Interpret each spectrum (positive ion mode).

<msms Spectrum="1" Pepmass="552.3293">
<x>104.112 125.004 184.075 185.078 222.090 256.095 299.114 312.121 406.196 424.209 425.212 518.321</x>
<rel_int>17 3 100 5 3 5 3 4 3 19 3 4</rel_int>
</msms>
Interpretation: Tentatively the lipid LPC 18:2;O2 (C26H50NO9P, [M+H]+). Estimated probability 0.93. It comes off at 5.0 min.
Annotated peaks: 184.075: C5H15NO4P+; 256.095: C8H19NO6P+; 312.121: C11H23NO7P+; 424.209: C18H35NO8P+

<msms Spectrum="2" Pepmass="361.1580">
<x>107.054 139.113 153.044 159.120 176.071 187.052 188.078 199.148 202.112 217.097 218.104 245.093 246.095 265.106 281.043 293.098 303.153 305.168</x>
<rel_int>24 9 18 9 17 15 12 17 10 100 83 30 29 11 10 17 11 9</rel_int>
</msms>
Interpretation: [M+H]+ of C19H24N2O3S, probably Fusaperazine E, CSC1C(=O)N(C)C(=Cc2ccc(OCC=C(C)C)cc2)C(=O)N1C. Likely class: Carboxylic acids and derivatives. Estimated probability 0.89. It comes off at 5.0 min.
Annotated peaks: 139.113: C9H15O+; 153.044: C7H7NO3+•; 176.071: C10H10NO2+; 187.052: C10H7N2O2+; 199.148: C15H19+; 217.097: C12H13N2O2+; 245.093: C13H13N2O3+; 246.095: C14H16NOS+; 265.106: C18H17S+ (loss of CH8N2O3); 293.098: C14H17N2O3S+ from *Oc1ccc(C=C2C(=O)N(C)C(SC)C(=O)N2C)cc1; 303.153: C17H23N2OS+ (loss of C2H2O2); 305.168: C17H25N2OS+ (loss of C2O2)
Chance of each structure for C19H24N2O3S [M+H]+: Fusaperazine E, CSC1C(=O)N(C)C(=Cc2ccc(OCC=C(C)C)cc2)C(=O)N1C 0.89; not listed 0.11

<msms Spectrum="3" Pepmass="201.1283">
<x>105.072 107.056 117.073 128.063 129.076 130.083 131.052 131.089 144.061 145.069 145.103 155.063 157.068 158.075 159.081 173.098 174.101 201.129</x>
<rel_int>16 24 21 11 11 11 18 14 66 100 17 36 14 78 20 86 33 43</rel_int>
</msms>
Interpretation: Tentative composition C14H17O+. The call may need more than this one scan. Much of the strong signal is not assigned to this ion. It comes off at 5.1 min.

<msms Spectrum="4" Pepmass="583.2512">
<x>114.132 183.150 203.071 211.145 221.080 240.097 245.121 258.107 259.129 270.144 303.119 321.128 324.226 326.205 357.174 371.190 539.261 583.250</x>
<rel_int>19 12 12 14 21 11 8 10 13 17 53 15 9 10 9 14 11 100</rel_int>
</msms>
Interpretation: Tentative composition C30H40NaO10+. Estimated probability 0.60. It comes off at 5.1 min.
Annotated peaks: 203.071: C12H11O3+; 221.080: C10H14NaO4+; 303.119: C24H15+; 357.174: C21H25O5+; 371.190: C22H27O5+; 539.261: C29H40NaO8+ (loss of CO2); 583.250: C30H40NaO10+ precursor

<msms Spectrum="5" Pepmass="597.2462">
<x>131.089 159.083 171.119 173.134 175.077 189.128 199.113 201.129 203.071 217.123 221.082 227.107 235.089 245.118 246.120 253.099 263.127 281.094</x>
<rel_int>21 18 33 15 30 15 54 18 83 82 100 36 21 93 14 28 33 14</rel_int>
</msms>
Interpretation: Tentative composition C30H42ClO10+. Estimated probability 0.61. It comes off at 5.2 min.
Annotated peaks: 171.119: C13H15+; 173.134: C13H17+; 175.077: C11H11O2+; 189.128: C13H17O+; 199.113: C14H15O+; 201.129: C14H17O+; 203.071: C12H11O3+; 217.123: C14H17O2+; 221.082: C12H13O4+; 235.089: C14H16ClO+; 245.118: C15H17O3+; 253.099: C14H18ClO2+; 263.127: C15H19O4+; 281.094: C15H18ClO3+
Chance of each structure for C30H41ClO10 [M+H]+: Rhinomilisin A, CC(C)C1CCC(O)(CCl)C2C(=O)OCC(C(=O)OCC3(O)CCC(C(C)C)C4C=C(C(=O)O)COC(=O)C43)=CC12 0.18; not listed 0.82

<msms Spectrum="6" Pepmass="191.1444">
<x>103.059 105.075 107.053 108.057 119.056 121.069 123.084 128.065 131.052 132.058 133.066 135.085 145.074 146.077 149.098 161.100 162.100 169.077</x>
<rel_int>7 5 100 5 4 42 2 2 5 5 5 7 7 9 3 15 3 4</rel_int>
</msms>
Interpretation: The ion is C13H19O+. A better scan would help confirm this. Much of the strong signal is not assigned to this ion. It comes off at 5.2 min.

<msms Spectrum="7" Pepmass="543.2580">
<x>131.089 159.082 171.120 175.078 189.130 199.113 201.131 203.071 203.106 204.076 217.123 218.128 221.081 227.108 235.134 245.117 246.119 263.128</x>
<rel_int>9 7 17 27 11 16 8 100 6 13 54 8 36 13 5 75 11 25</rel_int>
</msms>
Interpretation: Tentative composition C30H39O9+. Estimated probability 0.70. It comes off at 5.3 min.
Annotated peaks: 159.082: C11H11O+; 175.078: C11H11O2+; 199.113: C14H15O+; 203.071: C12H11O3+; 203.106: C13H15O2+; 217.123: C14H17O2+; 221.081: C12H13O4+; 227.108: C15H15O2+; 235.134: C14H19O3+; 245.117: C15H17O3+; 263.128: C15H19O4+
Chance of each structure for C30H40O10 [M+H-H2O]+: aspergilloid A, CC(C)C1CCC2=C(C(=O)OC2)C1C=C(CO)C(=O)OCC1(O)CCC(C(C)C)C2C=C(C(=O)O)COC(=O)C21 0.06; CC(C)C1CCC(O)(COC(=O)C2=CC3C(C(C)C)CCC4(CO4)C3C(=O)OC2)C2C(=O)OCC(C(=O)O)=CC12 0.04; not listed 0.90

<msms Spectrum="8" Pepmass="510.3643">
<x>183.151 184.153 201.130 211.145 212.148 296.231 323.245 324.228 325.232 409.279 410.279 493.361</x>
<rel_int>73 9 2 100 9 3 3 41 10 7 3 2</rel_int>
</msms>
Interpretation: Tentative composition C26H48N5O5+. Estimated probability 0.76. It comes off at 5.5 min.
Annotated peaks: 183.151: C10H19N2O+; 211.145: C11H19N2O2+

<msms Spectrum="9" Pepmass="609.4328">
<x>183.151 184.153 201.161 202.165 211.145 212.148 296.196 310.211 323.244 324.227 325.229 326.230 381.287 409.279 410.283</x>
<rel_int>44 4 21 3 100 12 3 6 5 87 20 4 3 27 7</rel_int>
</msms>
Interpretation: Likely formula C31H56N6O6 ([M+H]+, ion C31H57N6O6+). Estimated probability 0.82. It comes off at 5.6 min.
Annotated peaks: 183.151: C10H19N2O+; 201.161: C10H21N2O2+; 211.145: C11H19N2O2+; 310.211: C11H28N5O5+; 324.227: C12H30N5O5+; 409.279: C16H37N6O6+
Chance of each structure for C31H56N6O6 [M+H]+: CCC(C)C(NC(=O)C1CCCN1)C(=O)NC(CC(C)C)C(=O)NC(C)(C)C(=O)N1CCCC1C(=O)NC(CO)C(C)C 0.13; not listed 0.87

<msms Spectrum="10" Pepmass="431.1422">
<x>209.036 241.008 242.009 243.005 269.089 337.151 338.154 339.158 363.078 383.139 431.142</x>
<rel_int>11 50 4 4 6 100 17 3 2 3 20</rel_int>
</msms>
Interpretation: Tentative composition C20H28N2NaO3S2+. It comes off at 5.6 min.

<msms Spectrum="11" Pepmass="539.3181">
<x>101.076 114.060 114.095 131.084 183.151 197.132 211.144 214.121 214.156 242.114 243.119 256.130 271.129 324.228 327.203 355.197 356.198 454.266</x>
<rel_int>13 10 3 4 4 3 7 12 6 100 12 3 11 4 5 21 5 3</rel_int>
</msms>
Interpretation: Tentative composition C25H43N6O7+. Estimated probability 0.51. It comes off at 5.8 min.
Annotated peaks: 183.151: C10H19N2O+; 211.144: C11H19N2O2+; 214.156: C10H20N3O2+; 271.129: C12H19N2O5+

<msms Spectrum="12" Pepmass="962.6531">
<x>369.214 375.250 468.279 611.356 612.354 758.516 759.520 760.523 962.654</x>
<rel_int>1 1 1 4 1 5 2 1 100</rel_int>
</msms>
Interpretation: Tentative composition C52H93NNaO13+. Estimated probability 0.57. It comes off at 6.9 min.
Annotated peaks: 369.214: C16H33O9+; 375.250: C21H36NaO4+; 468.279: C28H38NO5+; 758.516: C42H73NNaO9+; 962.654: C52H93NNaO13+ precursor

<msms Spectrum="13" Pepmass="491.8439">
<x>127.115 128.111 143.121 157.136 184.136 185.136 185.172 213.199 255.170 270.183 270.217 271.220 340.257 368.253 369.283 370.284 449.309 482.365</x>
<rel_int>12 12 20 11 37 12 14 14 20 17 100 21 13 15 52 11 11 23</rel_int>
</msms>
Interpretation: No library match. No confident formula. By mass alone: 157.136 C8H17N2O+. It comes off at 7.3 min.

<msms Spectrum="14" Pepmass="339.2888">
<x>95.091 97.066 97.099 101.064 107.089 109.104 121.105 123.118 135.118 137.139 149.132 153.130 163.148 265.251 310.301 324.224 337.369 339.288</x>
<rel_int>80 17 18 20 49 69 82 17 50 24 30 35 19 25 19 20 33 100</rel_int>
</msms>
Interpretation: The ion is C21H39O3+. It comes off at 7.4 min.

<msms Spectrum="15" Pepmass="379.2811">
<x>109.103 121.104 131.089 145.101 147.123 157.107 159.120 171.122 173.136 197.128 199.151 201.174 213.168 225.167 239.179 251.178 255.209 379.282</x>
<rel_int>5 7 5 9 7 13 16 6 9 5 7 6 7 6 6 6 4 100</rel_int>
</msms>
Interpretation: The ion is C21H40NaO4+. Another ion of the same compound would help confirm this. It comes off at 7.4 min.

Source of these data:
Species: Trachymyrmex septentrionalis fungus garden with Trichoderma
Instrument: impact
Run details: material: fungus garden; extract: dichloromethane-methanol 2:1; treatment: Trichoderma sp. JKS1884
Study: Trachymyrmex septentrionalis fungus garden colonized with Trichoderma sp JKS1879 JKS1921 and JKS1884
